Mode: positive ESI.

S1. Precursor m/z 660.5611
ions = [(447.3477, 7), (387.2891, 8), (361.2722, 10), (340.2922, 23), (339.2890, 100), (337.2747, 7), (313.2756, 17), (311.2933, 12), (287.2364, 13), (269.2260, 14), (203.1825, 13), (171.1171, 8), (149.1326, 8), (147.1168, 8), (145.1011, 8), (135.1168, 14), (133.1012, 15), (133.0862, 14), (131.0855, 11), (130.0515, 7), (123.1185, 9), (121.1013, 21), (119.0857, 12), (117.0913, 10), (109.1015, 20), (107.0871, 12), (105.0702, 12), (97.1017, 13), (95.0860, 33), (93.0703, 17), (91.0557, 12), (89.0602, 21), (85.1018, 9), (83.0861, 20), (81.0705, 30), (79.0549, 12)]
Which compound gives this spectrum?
Low-mass fragments fit 171.1171 C13H15+, 149.1326 C11H17+, 147.1168 C11H15+, 145.1011 C11H13+, 135.1168 C10H15+, 131.0855 C10H11+, 119.0857 C9H11+, 117.0913 C6H13O2+, 109.1015 C8H13+, 105.0702 C8H9+, 97.1017 C7H13+, 95.0860 C7H11+, 93.0703 C7H9+, 89.0602 C4H9O2+, 85.1018 C6H13+, 83.0861 C6H11+, 81.0705 C6H9+, 79.0549 C6H7+. Commonly read as 89.0602 (polyethylene glycol unit), though other structures fit. No confident formula. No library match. tR 6.1 min.

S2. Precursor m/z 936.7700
ions = [(936.7700, 3, "C52H106NO12+ (precursor)"), (312.2971, 21), (311.2939, 96, "C20H39O2+"), (284.2660, 20), (283.2627, 100, "C18H35O2+"), (95.0859, 2)]
Annotation?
Likely CCCCCCCCCCCCCCCCCC(=O)OCCOCCOCCOCCOCCOCCOCCOCCOCCOC(=O)CCCCCCCCCCCCCCC or a close isomer (C52H102O12, [M+NH4]+). Likely class: Glycerolipids. tR 6.1 min.
Chance of each structure for C52H102O12 [M+NH4]+: CCCCCCCCCCCCCCCCCC(=O)OCCOCCOCCOCCOCCOCCOCCOCCOCCOC(=O)CCCCCCCCCCCCCCC 0.75; other 0.25

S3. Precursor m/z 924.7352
ions = [(924.7344, 5, "C50H102NO13+ (precursor)"), (311.2938, 6, "C20H39O2+"), (284.2661, 18), (283.2628, 100, "C18H35O2+"), (256.2349, 17), (255.2315, 100, "C16H31O2+"), (227.2003, 5, "C14H27O2+"), (95.0859, 3), (89.0602, 3)]
Annotation?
Best ion formula, uncertain: C50H102NO13+. tR 6.1 min.
Chance of each structure for C50H98O13 [M+NH4]+: CCCCCCCCCCCCCCCC(=O)OCCOCCOCCOCCOCCOCCOCCOCCOCCOCCOC(=O)CCCCCCCCCCCCC (in silico) 0.19; other 0.81

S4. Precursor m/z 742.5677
ions = [(340.3285, 2), (312.2973, 26), (311.2939, 100, "C20H39O2+"), (283.2627, 4), (177.1122, 3), (133.0859, 12), (117.0912, 3), (109.1014, 3), (101.0600, 4, "C5H9O2+"), (97.1027, 2), (95.0859, 3), (89.0602, 17, "C4H9O2+"), (87.0445, 5, "C4H7O2+"), (83.0861, 2), (81.0704, 3)]
Which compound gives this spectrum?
[M+NH4]+ of C38H76O12; a weak lead is CCCCCCCCCCCCCCCCCC(=O)OCCOCCOCCOCCOCCOCCOCCOCCOCCOCCO or something close to it. Likely class: Fatty Acyls. tR 6.2 min.
Chance of each structure for C38H76O12 [M+NH4]+: CCCCCCCCCCCCCCCCCC(=O)OCCOCCOCCOCCOCCOCCOCCOCCOCCOCCO 0.67; other 0.33

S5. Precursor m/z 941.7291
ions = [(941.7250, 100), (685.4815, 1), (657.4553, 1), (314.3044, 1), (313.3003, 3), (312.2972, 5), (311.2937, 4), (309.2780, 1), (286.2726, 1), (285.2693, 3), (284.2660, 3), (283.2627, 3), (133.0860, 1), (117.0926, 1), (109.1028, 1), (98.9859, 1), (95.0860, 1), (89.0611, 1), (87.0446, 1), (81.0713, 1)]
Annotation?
Best ion formula, uncertain: C52H102NaO12+. tR 6.2 min.

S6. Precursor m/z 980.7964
ions = [(980.7963, 5, "C54H110NO13+ (precursor)"), (312.2972, 22), (311.2940, 100, "C20H39O2+"), (309.2784, 4), (284.2661, 18), (283.2628, 99, "C18H35O2+"), (95.0859, 3), (89.0601, 2)]
Identity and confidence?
[M+NH4]+ of C54H106O13; a weak lead is CCCCCCCCCCCCCCCCCC(=O)OCCOCCOCCOCCOCCOCCOCCOCCOCCOCCOC(=O)CCCCCCCCCCCCCCC or something close to it. Likely class: Glycerolipids. tR 6.2 min.
Chance of each structure for C54H106O13 [M+NH4]+: CCCCCCCCCCCCCCCCCC(=O)OCCOCCOCCOCCOCCOCCOCCOCCOCCOCCOC(=O)CCCCCCCCCCCCCCC 0.60; other 0.40

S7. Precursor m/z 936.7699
ions = [(936.7708, 4, "C52H106NO12+ (precursor)"), (312.2972, 21), (311.2939, 96, "C20H39O2+"), (284.2661, 19), (283.2627, 100, "C18H35O2+"), (95.0859, 2)]
Which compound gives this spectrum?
Likely CCCCCCCCCCCCCCCCCC(=O)OCCOCCOCCOCCOCCOCCOCCOCCOCCOC(=O)CCCCCCCCCCCCCCC or a close isomer (C52H102O12, [M+NH4]+). Likely class: Glycerolipids. tR 6.2 min.
Chance of each structure for C52H102O12 [M+NH4]+: CCCCCCCCCCCCCCCCCC(=O)OCCOCCOCCOCCOCCOCCOCCOCCOCCOC(=O)CCCCCCCCCCCCCCC 0.75; other 0.25

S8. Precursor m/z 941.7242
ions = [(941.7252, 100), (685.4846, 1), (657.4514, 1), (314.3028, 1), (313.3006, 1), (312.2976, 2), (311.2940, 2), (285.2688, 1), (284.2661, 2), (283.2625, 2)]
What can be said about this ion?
Best ion formula, uncertain: C52H102NaO12+. tR 6.3 min.

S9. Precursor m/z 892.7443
ions = [(892.7441, 5, "C50H102NO11+ (precursor)"), (312.2972, 23), (311.2941, 100, "C20H39O2+"), (309.2791, 3), (284.2662, 18), (283.2628, 97, "C18H35O2+"), (133.0858, 2), (95.0860, 3), (89.0602, 3), (81.0704, 2)]
What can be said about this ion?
Likely CCCCCCCCCCCCCCCCCC(=O)OCCOCCOCCOCCOCCOCCOCCOCCOC(=O)CCCCCCCCCCCCCCC or a close isomer (C50H98O11, [M+NH4]+). Likely class: Glycerolipids. tR 6.3 min.
Chance of each structure for C50H98O11 [M+NH4]+: CCCCCCCCCCCCCCCCCC(=O)OCCOCCOCCOCCOCCOCCOCCOCCOC(=O)CCCCCCCCCCCCCCC 0.75; other 0.25

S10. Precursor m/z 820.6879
ions = [(820.6957, 3, "C46H94NO10+ (precursor)"), (312.2976, 5), (311.2941, 28, "C20H39O2+"), (284.2664, 20), (283.2629, 100, "C18H35O2+"), (256.2353, 5), (255.2316, 26, "C16H31O2+"), (89.0603, 3)]
What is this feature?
[M+NH4]+ of C46H90O10; a weak lead is CCCCCCCCCCCCCCCC(=O)OCCOCCOCCOCCOCCOCCOCCOC(=O)CCCCCCCCCCCCCCC or something close to it. tR 6.3 min.
Chance of each structure for C46H90O10 [M+NH4]+: CCCCCCCCCCCCCCCC(=O)OCCOCCOCCOCCOCCOCCOCCOC(=O)CCCCCCCCCCCCCCC 0.54; other 0.46

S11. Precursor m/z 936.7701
ions = [(936.7697, 5, "C52H106NO12+ (precursor)"), (312.2973, 20), (311.2940, 96, "C20H39O2+"), (284.2661, 19), (283.2628, 100, "C18H35O2+")]
What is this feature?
Likely CCCCCCCCCCCCCCCCCC(=O)OCCOCCOCCOCCOCCOCCOCCOCCOCCOC(=O)CCCCCCCCCCCCCCC or a close isomer (C52H102O12, [M+NH4]+). Likely class: Glycerolipids. tR 6.3 min.
Chance of each structure for C52H102O12 [M+NH4]+: CCCCCCCCCCCCCCCCCC(=O)OCCOCCOCCOCCOCCOCCOCCOCCOCCOC(=O)CCCCCCCCCCCCCCC 0.75; other 0.25

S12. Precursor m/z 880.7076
ions = [(880.7094, 10, "C48H98NO12+ (precursor)"), (312.2972, 12), (311.2940, 58, "C20H39O2+"), (284.2662, 19), (283.2628, 99, "C18H35O2+"), (256.2350, 19), (255.2315, 100, "C16H31O2+"), (228.2036, 10), (227.2003, 62, "C14H27O2+"), (133.0858, 2), (109.1015, 3), (95.0860, 5, "C7H11+"), (89.0602, 4), (83.0860, 2), (81.0704, 3)]
Best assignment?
[M+NH4]+ of C48H94O12; a weak lead is CCCCCCCCCCCCCCCCCC(=O)OCCOCCOCCOCCOCCOCCOCCOCCOCCOC(=O)CCCCCCCCCCC or something close to it. tR 6.4 min.
Chance of each structure for C48H94O12 [M+NH4]+: CCCCCCCCCCCCCCCCCC(=O)OCCOCCOCCOCCOCCOCCOCCOCCOCCOC(=O)CCCCCCCCCCC 0.53; other 0.47

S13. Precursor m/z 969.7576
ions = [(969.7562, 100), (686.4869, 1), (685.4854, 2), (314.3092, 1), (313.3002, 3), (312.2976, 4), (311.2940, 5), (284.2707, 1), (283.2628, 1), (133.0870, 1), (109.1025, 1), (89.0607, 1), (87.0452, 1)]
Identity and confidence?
Low-mass fragments fit 89.0607 C4H9O2+. No confident formula. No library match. tR 6.4 min.

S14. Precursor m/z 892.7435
ions = [(892.7427, 4, "C50H102NO11+ (precursor)"), (312.2971, 22), (311.2938, 97, "C20H39O2+"), (284.2660, 20), (283.2626, 100, "C18H35O2+")]
What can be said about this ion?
Likely CCCCCCCCCCCCCCCCCC(=O)OCCOCCOCCOCCOCCOCCOCCOCCOC(=O)CCCCCCCCCCCCCCC or a close isomer (C50H98O11, [M+NH4]+). Likely class: Glycerolipids. tR 6.4 min.
Chance of each structure for C50H98O11 [M+NH4]+: CCCCCCCCCCCCCCCCCC(=O)OCCOCCOCCOCCOCCOCCOCCOCCOC(=O)CCCCCCCCCCCCCCC 0.75; other 0.25

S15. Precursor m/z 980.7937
ions = [(980.8022, 4, "C54H110NO13+ (precursor)"), (326.2768, 5), (325.2727, 8, "C20H37O3+"), (313.3002, 3), (312.2973, 27), (311.2939, 100, "C20H39O2+"), (311.2439, 3), (310.2874, 2), (309.2778, 13, "C20H37O2+"), (284.2662, 15), (283.2628, 71, "C18H35O2+"), (283.2189, 2), (133.0860, 4), (121.1027, 2), (109.1026, 3), (97.1026, 3), (95.0859, 6, "C7H11+"), (89.0603, 4), (83.0868, 3), (81.0712, 4)]
Which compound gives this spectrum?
[M+NH4]+ of C54H106O13; a weak lead is CCCCCCCCCCCCCCCCCC(=O)OCCOCCOCCOCCOCCOCCOCCOCCOCCOCCOC(=O)CCCCCCCCCCCCCCC or something close to it. Likely class: Glycerolipids. tR 6.4 min.
Chance of each structure for C54H106O13 [M+NH4]+: CCCCCCCCCCCCCCCCCC(=O)OCCOCCOCCOCCOCCOCCOCCOCCOCCOCCOC(=O)CCCCCCCCCCCCCCC 0.59; other 0.41

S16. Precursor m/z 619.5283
ions = [(619.5284, 34, "C39H71O5+ (precursor)"), (603.5291, 11), (602.5222, 59), (601.5185, 100, "C39H69O4+ loss of H2O"), (545.4921, 10, "C36H65O3+ loss of C3H6O2"), (528.4860, 14), (527.4812, 22, "C36H63O2+ loss of C3H8O3"), (447.3438, 7), (339.2886, 34, "C21H39O3+"), (337.2729, 21, "C21H37O3+"), (263.2371, 7, "C18H31O+"), (175.1507, 9), (161.1324, 11, "C12H17+"), (159.1166, 8, "C12H15+"), (149.1323, 14, "C11H17+"), (147.1167, 11, "C11H15+"), (145.1011, 9, "C11H13+"), (137.1342, 9), (135.1167, 29, "C10H15+"), (133.1011, 16), (131.0872, 8), (123.1170, 28, "C9H15+"), (121.1013, 38), (119.0857, 15, "C9H11+"), (111.1171, 14, "C8H15+"), (109.1014, 51, "C8H13+"), (107.0859, 19, "C8H11+"), (105.0702, 10, "C8H9+"), (97.1016, 34, "C7H13+"), (95.0859, 81, "C7H11+"), (93.0703, 24, "C7H9+"), (91.0547, 9, "C7H7+"), (85.1025, 7), (83.0860, 39, "C6H11+"), (81.0704, 72, "C6H9+"), (79.0556, 12)]
Which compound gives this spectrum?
Ion C39H71O5+, likely [M+H]+ of C39H70O5; structure open. tR 6.4 min.

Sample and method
Sample origin: Homo sapiens
Instrument: Q Exactive
Preparation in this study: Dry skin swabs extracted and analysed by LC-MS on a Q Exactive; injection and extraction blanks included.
Material: skin swab, left hip (dry swab)
Clinical group: post rupture
Time: 14 days since placement
Title: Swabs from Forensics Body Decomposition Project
Keywords: Corpse, Swab, Decomposition
